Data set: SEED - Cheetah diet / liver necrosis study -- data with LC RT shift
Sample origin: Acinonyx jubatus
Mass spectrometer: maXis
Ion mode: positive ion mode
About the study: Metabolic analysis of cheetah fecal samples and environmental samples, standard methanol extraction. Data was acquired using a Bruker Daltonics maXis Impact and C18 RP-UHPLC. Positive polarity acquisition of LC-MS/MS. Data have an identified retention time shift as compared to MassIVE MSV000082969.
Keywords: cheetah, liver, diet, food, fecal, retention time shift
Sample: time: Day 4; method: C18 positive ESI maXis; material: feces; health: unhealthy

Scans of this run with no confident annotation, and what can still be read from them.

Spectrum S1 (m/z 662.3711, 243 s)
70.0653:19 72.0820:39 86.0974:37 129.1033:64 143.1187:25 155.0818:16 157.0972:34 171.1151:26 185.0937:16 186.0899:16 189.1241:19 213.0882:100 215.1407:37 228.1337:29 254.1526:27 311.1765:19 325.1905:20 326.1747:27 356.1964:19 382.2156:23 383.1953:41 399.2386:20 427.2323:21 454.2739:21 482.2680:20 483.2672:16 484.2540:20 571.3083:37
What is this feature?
Losses from the precursor: C3H9NO2 to 571.3083. By mass alone: 86.0974 C5H12N+, 72.0820 C4H10N+, 70.0653 C4H8N+. Often a marker: 86.0974 (leucine or isoleucine immonium), 70.0653 (proline immonium); isomers are possible.

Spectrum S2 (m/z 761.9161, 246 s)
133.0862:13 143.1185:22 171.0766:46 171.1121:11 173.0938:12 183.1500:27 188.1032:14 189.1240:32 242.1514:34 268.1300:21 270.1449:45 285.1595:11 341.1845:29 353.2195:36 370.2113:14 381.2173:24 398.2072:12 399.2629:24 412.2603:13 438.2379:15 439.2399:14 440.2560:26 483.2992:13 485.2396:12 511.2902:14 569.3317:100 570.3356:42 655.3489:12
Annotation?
No confident match or formula.

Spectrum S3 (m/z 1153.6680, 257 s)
205.0706:4 217.1235:10[C14H17O2+] 231.1334:10 254.1494:8 268.1677:7 367.2214:4 373.2261:5 414.2286:6 424.2582:6 470.2653:25 484.2481:4 485.2843:6 523.3386:7 537.3480:8 543.3530:5 571.3269:13 583.3553:5 597.3696:5 656.4262:6 670.3943:14 684.4148:36 685.4220:6 923.5324:9 924.5461:5 937.5535:21 938.5607:13 939.5544:4 1153.6721:100[C56H89N12O14+ precursor]
What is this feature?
Tentative composition C56H89N12O14+. Another ion of the same compound would help confirm this.
